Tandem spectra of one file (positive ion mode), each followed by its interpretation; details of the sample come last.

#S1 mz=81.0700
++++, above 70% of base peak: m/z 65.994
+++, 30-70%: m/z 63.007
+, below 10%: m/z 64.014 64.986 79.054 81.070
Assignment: Ion formula C6H9+; adduct and structure open. Possibly formed in the source. Observed at 2.1 min.

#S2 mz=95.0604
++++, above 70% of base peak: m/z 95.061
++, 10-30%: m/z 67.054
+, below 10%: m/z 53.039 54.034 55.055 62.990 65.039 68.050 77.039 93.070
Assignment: C5H7N2+; most likely C5H6N2 as [M+H]+. No structure assigned. Observed at 2.2 min.

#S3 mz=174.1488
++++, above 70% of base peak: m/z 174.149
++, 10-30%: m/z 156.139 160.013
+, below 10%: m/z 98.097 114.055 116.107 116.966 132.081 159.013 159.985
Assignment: Ion formula C9H20NO2+; adduct and structure open. Observed at 2.2 min.

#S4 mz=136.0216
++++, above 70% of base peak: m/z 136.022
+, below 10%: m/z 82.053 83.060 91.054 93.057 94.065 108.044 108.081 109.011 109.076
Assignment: Tentative composition C7H6NS+. Observed at 2.2 min.

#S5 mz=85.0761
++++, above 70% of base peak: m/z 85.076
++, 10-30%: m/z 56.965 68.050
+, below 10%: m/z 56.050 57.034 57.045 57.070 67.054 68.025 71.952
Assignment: Tentative composition C4H9N2+. Observed at 2.2 min.

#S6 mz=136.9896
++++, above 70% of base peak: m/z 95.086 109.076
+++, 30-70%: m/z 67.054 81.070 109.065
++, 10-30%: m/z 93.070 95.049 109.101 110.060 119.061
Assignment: Unknown. Observed at 2.2 min.

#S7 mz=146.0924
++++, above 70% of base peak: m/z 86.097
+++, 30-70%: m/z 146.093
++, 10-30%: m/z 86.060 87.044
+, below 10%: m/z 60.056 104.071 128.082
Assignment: Ion formula C5H12N3O2+; adduct and structure open. Observed at 2.2 min.

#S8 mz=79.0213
++++, above 70% of base peak: m/z 79.021 [C2H7OS+ (precursor)]
+++, 30-70%: m/z 63.998
++, 10-30%: m/z 61.011 [C2H5S+ (H2O lost)]
+, below 10%: m/z 62.019 62.990
Assignment: C2H6OS, seen as [M+H]+; assigned to Dimethyl sulfoxide, C[S+](C)[O-]. Observed at 2.2 min.
Candidates for C2H6OS [M+H]+, with the chance of each: Dimethyl sulfoxide, C[S+](C)[O-] (0.90) | none of these (0.10)

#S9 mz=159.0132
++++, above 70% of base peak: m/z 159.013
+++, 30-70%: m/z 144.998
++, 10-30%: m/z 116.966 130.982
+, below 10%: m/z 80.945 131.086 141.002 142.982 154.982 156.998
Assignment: Losses from the precursor: C2H4 to 130.982, C3H6 to 116.966. Observed at 2.2 min.

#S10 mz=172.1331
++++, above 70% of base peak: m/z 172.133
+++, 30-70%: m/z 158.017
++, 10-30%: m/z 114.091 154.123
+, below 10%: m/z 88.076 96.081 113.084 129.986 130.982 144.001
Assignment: Ion formula C9H18NO2+; adduct and structure open. Observed at 2.2 min.

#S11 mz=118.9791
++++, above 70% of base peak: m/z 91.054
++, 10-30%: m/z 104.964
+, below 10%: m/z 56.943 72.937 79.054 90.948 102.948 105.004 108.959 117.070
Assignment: Unknown. Observed at 2.2 min.

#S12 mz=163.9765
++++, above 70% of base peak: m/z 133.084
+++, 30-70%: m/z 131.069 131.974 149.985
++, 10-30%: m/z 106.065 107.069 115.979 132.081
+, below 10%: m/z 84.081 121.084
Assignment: Reads as iron adduct ion (FeC3H8O4+). Observed at 2.2 min.

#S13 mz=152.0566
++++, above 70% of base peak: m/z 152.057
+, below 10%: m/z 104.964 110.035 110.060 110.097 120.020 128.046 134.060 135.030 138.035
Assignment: Tentative composition C5H6N5O+. Observed at 2.2 min.

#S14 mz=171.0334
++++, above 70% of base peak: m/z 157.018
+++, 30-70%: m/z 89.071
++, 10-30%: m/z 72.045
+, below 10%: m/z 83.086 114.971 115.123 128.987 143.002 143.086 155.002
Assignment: Reads as calcium adduct ion (CaC7H10NNa+). Observed at 2.2 min.

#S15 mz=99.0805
++++, above 70% of base peak: m/z 79.054 81.070 [C6H9+ (H2O lost)] 99.081 [C6H11O+ (precursor)]
++, 10-30%: m/z 53.039 [C4H5+ (C2H6O lost)]
+, below 10%: m/z 56.050 59.049 62.929 65.039 66.047 71.049 [C4H7O+ (C2H4 lost)]
Assignment: C6H11O+; most likely C6H10O as [M+H]+. No structure assigned. Observed at 2.2 min.
Candidates for C6H10O [M+H]+, with the chance of each: Cyclohexanone, O=C1CCCCC1 (0.12) | 3-methylcyclopentanone, CC1CCC(=O)C1 (0.08) | 4-hexen-3-one, CC=CC(=O)CC (0.07) | none of these (0.73)

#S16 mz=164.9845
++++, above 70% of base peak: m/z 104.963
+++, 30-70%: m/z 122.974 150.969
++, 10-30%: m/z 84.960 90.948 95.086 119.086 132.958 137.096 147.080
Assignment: Reads as iron adduct ion (FeC3H9O4+). Observed at 2.3 min.

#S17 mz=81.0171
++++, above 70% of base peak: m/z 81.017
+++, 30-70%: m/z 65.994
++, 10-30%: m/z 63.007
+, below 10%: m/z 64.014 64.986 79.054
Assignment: Losses from the precursor: H2O to 63.007. Observed at 2.3 min.

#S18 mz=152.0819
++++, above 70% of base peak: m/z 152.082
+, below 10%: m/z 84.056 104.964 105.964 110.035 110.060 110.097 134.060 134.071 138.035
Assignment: C7H10N3O+; most likely C7H9N3O as [M+H]+. No structure assigned. Observed at 2.3 min.

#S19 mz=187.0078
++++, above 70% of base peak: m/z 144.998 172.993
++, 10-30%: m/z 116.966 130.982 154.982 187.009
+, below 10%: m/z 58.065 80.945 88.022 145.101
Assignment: Losses from the precursor: CH4O to 154.982, C2H2O to 144.998. Observed at 2.3 min.

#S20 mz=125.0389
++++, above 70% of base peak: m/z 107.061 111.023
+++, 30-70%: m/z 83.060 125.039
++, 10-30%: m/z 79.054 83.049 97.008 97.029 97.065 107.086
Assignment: Losses from the precursor: C2H4 to 97.008. Observed at 2.3 min.

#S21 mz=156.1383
++++, above 70% of base peak: m/z 58.065 [C3H8N+ (C6H10O lost)] 156.139 [C9H18NO+ (precursor)]
++, 10-30%: m/z 98.097 [C6H12N+ (C3H6O lost)]
+, below 10%: m/z 69.070 83.049 84.081 [C5H10N+ tetrahydropyridinium (piperidine type)] 110.071 138.055 138.092 141.975
Assignment: Likely Triacetonamine, CC1(C)CC(=O)CC(C)(C)N1 (C9H17NO, [M+H]+). Observed at 2.3 min.
Candidates for C9H17NO [M+H]+, with the chance of each: Triacetonamine, CC1(C)CC(=O)CC(C)(C)N1 (0.71) | none of these (0.29)

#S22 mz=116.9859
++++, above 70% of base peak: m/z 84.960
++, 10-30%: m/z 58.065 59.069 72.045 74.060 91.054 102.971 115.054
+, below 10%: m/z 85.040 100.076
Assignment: Reads as calcium adduct ion (CaC2H5O3+). Observed at 2.3 min.

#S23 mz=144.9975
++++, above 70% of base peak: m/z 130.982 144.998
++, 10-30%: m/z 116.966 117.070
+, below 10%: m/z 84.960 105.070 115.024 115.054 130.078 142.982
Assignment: Likely inorganic or metal-containing ion. Observed at 2.3 min.

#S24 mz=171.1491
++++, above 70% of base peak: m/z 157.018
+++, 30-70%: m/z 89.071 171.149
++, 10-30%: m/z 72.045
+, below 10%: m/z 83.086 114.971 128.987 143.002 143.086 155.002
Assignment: Tentative composition C9H19N2O+. Observed at 2.3 min.

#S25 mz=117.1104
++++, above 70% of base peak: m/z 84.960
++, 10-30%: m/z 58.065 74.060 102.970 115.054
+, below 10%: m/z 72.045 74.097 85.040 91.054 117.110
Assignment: Tentative composition C6H14NO+. What was isolated is the M+1 isotope of that ion. Observed at 2.3 min.

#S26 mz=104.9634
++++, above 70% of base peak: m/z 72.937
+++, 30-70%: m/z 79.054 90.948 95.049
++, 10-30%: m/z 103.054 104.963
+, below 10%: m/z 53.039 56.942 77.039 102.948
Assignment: Reads as iron adduct ion (FeCH5O2+). Observed at 2.4 min.

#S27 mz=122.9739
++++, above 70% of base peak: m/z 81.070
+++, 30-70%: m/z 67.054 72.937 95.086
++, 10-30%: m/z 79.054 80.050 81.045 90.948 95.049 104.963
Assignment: Losses from the precursor: H2O to 104.963, CH4O to 90.948. Observed at 2.4 min.

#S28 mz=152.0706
++++, above 70% of base peak: m/z 152.071 [C8H10NO2+ (precursor)]
+, below 10%: m/z 95.049 [C6H7O+ (C2H3NO lost)] 104.964 105.963 108.081 [C7H10N+ (CO2 lost)] 110.060 [C6H8NO+ (C2H2O lost)] 110.097 124.076 [C7H10NO+ (CO lost)] 134.060 [C8H8NO+ (H2O lost)] 138.034
Assignment: Ion formula C8H10NO2+; adduct and structure open. Observed at 2.4 min.

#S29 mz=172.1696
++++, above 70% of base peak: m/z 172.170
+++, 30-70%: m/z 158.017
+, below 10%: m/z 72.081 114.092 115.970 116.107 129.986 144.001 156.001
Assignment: Tentative composition C10H22NO+. Observed at 2.4 min.

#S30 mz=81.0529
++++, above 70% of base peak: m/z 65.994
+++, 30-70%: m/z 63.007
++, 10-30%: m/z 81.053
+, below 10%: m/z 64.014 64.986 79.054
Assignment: Tentative composition C5H6N+. What was isolated is the M+1 isotope of that ion. Observed at 2.4 min.

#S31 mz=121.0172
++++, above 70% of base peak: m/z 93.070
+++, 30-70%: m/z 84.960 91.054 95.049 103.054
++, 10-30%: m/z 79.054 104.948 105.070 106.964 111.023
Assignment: Unknown. Observed at 2.4 min.

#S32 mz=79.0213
++++, above 70% of base peak: m/z 79.021 [C2H7OS+ (precursor)]
+++, 30-70%: m/z 63.998
++, 10-30%: m/z 61.011 [C2H5S+ (H2O lost)]
+, below 10%: m/z 62.019 62.990
Assignment: C2H6OS, seen as [M+H]+; assigned to Dimethyl sulfoxide, C[S+](C)[O-]. Observed at 2.4 min.
Candidates for C2H6OS [M+H]+, with the chance of each: Dimethyl sulfoxide, C[S+](C)[O-] (0.90) | none of these (0.10)

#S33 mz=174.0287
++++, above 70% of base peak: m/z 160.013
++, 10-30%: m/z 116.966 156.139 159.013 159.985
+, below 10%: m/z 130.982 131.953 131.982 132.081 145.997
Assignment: Unassigned. Observed at 2.4 min.

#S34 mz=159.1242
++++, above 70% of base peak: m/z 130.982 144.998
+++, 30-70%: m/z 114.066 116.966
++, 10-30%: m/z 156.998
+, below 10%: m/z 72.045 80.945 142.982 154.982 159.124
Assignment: Losses from the precursor: C2H7N to 114.066. Fragments with one fitting formula: 114.066 C4H8N3O+, 72.045 C3H6NO+. Observed at 2.4 min.

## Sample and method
Instrument: Q Exactive HF
Material: river surface water
Method: LC-HRMS Q Exactive HF, positive mode
Extract: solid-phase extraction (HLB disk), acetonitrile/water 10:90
Setting: river, Luxembourg monitoring
Study: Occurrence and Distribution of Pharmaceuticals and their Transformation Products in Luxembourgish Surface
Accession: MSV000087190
